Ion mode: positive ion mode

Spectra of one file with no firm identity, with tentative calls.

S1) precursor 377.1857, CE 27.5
+++ 30-100% at m/z 318.148 [C21H20NO2+ (C2H5NO lost)] / 377.186 [C23H25N2O3+ (precursor)].
++ 10-30% at m/z 303.125 [C20H17NO2+•] / 360.159 [C23H22NO3+ (NH3 lost)].
+ 0-10% at m/z 56.966 / 275.094 / 288.102 [C19H14NO2+ (C4H11NO lost)] / 289.108 / 297.063 / 302.117 / 319.152.
Ion C23H25N2O3+, likely [M+H]+ of C23H24N2O3; structure open.

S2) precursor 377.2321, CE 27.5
+++ 30-100% at m/z 81.034 [C5H5O+] / 95.050 [C6H7O+] / 123.117 [C9H15+] / 299.200 [C20H27O2+ (C2H6O3 lost)] / 317.212 [C20H29O3+ (C2H4O2 lost)].
++ 10-30% at m/z 57.034 [C3H5O+] / 67.055 [C5H7+] / 81.070 [C6H9+] / 95.086 [C7H11+] / 98.976 / 123.044 [C7H7O2+] / 189.164 [C14H21+] / 205.159 [C14H21O+] / 261.090.
Ion C22H33O5+, likely [M+H]+ of C22H32O5; structure open. Likely class: Prenol lipids.

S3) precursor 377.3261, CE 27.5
+++ 30-100% at m/z 57.071 [C4H9+] / 71.086 [C5H11+] / 85.102 [C6H13+] / 89.060 / 133.086 / 195.123 [C8H19O5+].
+ 0-10% at m/z 69.071 [C5H9+] / 99.117 [C7H15+] / 107.071 [C4H11O3+] / 113.133 [C8H17+] / 151.096 [C6H15O4+] / 177.112 / 377.325 [C21H45O5+ (precursor)].
[M+H]+ of C21H44O5; a weak lead is 2-[2-[2-(2-tridecoxyethoxy)ethoxy]ethoxy]ethanol, CCCCCCCCCCCCCOCCOCCOCCOCCO or something close to it.
Structure candidates for C21H44O5 [M+H]+, most likely first: 2-[2-[2-(2-tridecoxyethoxy)ethoxy]ethoxy]ethanol, CCCCCCCCCCCCCOCCOCCOCCOCCO (58%); something else (42%)

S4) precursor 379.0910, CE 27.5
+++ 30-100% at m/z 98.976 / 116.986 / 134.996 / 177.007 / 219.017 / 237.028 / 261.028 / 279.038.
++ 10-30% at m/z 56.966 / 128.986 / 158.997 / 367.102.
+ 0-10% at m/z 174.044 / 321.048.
Reads as calcium adduct ion (CaC13H23O10+).

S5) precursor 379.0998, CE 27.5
+++ 30-100% at m/z 161.059 [C10H9O2+] / 185.042 [C6H10NaO5+] / 379.100 [C16H20NaO9+ (precursor)].
++ 10-30% at m/z 217.047 [C10H10NaO4+].
+ 0-10% at m/z 69.034 [C4H5O+] / 85.029 [C4H5O2+] / 91.055 [C7H7+] / 115.055 [C9H7+] / 146.036 [C9H6O2+•] / 157.101 [C12H13+] / 159.116 [C12H15+] / 199.148 / 201.054 [C12H9O3+] / 217.159.
[M+Na]+ of C16H20O9; a weak lead is Feruloyl Hexoside, COc1cc(C=CC(=O)OC2OC(CO)C(O)C(O)C2O)ccc1O or something close to it.
Structure candidates for C16H20O9 [M+Na]+, most likely first: Feruloyl Hexoside, COc1cc(C=CC(=O)OC2OC(CO)C(O)C(O)C2O)ccc1O (17%); COc1cc(C=CC(=O)O)ccc1OC1OC(CO)C(O)C(O)C1O (5%); something else (78%)

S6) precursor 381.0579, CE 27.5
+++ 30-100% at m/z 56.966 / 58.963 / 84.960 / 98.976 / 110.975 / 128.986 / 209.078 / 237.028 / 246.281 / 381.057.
Likely inorganic or metal-containing ion.

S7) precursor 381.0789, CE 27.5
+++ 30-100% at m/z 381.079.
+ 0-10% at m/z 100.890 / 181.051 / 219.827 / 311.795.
Likely inorganic or metal-containing ion.

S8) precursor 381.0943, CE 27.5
+++ 30-100% at m/z 219.029 [C11H7O5+].
++ 10-30% at m/z 85.029 [C4H5O2+] / 98.976 / 135.044 [C8H7O2+] / 147.044 [C9H7O2+] / 163.039 [C9H7O3+] / 237.006 / 237.029 / 305.064 [C13H14NaO7+ (C6H4 lost)].
+ 0-10% at m/z 70.066 / 97.029 [C5H5O2+] / 121.029 [C7H5O2+] / 127.039 [C6H7O3+] / 255.018.
Tentative composition C19H18NaO7+.

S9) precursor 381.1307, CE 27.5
+++ 30-100% at m/z 363.120 [C20H20NaO5+ (H2O lost)].
++ 10-30% at m/z 331.094 / 381.131 [C20H22NaO6+ (precursor)].
+ 0-10% at m/z 165.128 [C11H17O+] / 289.216 / 364.123.
Tentative composition C20H22NaO6+.

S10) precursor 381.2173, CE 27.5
+++ 30-100% at m/z 304.169 [C21H22NO+ (C2H7NO2 lost)] / 346.180 [C23H24NO2+ (H2O + NH3 lost)] / 381.217 [C23H29N2O3+ (precursor)].
++ 10-30% at m/z 274.122 / 289.146 [C20H19NO+•] / 363.206 / 364.190.
+ 0-10% at m/z 234.090 / 248.107 [C17H14NO+] / 261.115 / 263.131 / 305.172 / 322.180 [C21H24NO2+ (C2H5NO lost)] / 347.183.
Ion C23H29N2O3+, likely [M+H]+ of C23H28N2O3; structure open.

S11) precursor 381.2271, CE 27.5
+++ 30-100% at m/z 55.055 [C4H7+] / 83.050 [C5H7O+] / 231.138 [C15H19O2+] / 381.227 [C21H33O6+ (precursor)].
++ 10-30% at m/z 81.070 [C6H9+] / 105.070 [C8H9+] / 131.086 [C10H11+] / 143.085 [C11H11+] / 145.101 [C11H13+] / 155.086 [C12H11+] / 157.101 [C12H13+] / 173.096 [C12H13O+] / 185.132 [C14H17+] / 213.127.
Tentative composition C21H33O6+.

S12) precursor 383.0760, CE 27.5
+++ 30-100% at m/z 160.052 [C10H8O2+•].
++ 10-30% at m/z 115.055 [C9H7+] / 131.049 [C9H7O+] / 133.028 [C8H5O2+] / 147.044 [C9H7O2+] / 159.044 [C10H7O2+] / 161.060 [C10H9O2+] / 179.034 [C9H7O4+] / 191.034 [C10H7O4+] / 319.060 [C19H11O5+ (CH2O2 + H2O lost)] / 347.054 / 365.065 [C20H13O7+ (H2O lost)].
+ 0-10% at m/z 175.039 [C10H7O3+] / 187.038.
Ion C20H15O8+, likely [M+H]+ of C20H14O8; structure open.
Structure candidates for C20H14O8 [M+H]+, most likely first: O=C1c2c(O)ccc3c2C2(Oc4cccc5c4C(O3)(O2)C(O)CC5O)C2OC12 (32%); O=C1c2c(O)ccc3c2C2(Oc4cccc5c4C(CCC5(O)O)(O3)O2)C2OC12 (5%); something else (63%)

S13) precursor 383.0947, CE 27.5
+++ 30-100% at m/z 185.042 [C6H10NaO5+] / 221.042 [C9H10NaO5+] / 383.094 [C15H20NaO10+ (precursor)].
+ 0-10% at m/z 262.068.
Tentative composition C15H20NaO10+.
Structure candidates for C15H20O10 [M+Na]+, most likely first: Glucosyringic acid, COc1cc(C(=O)O)cc(OC)c1OC1OC(CO)C(O)C(O)C1O (4%); Benzoic acid + 1O, 2MeO, O-Hex, COc1cc(C(=O)OC2OC(CO)C(O)C(O)C2O)cc(OC)c1O (4%); COc1cc(C(=O)OC2OC(CO)C(O)C(O)C2O)cc(O)c1OC (3%); something else (89%)

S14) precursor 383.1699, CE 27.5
+++ 30-100% at m/z 67.055 [C5H7+] / 81.071 [C6H9+] / 111.044 [C6H7O2+] / 123.117 [C9H15+].
++ 10-30% at m/z 69.034 [C4H5O+] / 79.055 [C6H7+] / 81.034 [C5H5O+] / 83.050 [C5H7O+] / 85.029 [C4H5O2+] / 91.055 [C7H7+] / 93.070 [C7H9+] / 107.086 [C8H11+] / 135.117 [C10H15+] / 261.148 [C16H21O3+].
Tentative composition C19H27O8+.

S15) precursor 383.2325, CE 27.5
+++ 30-100% at m/z 118.065 [C8H8N+] / 146.060 [C9H8NO+] / 152.143 [C10H18N+] / 188.071 [C11H10NO2+] / 196.170 [C12H22NO+] / 339.206 [C21H27N2O2+ (C2H4O lost)] / 383.233 [C23H31N2O3+ (precursor)].
++ 10-30% at m/z 98.060 [C5H8NO+] / 130.065 [C9H8N+] / 144.081 [C10H10N+] / 254.175 [C14H24NO3+].
+ 0-10% at m/z 93.070 [C7H9+] / 170.060 [C11H8NO+] / 210.149 [C12H20NO2+].
Ion C23H31N2O3+, likely [M+H]+ of C23H30N2O3; structure open.
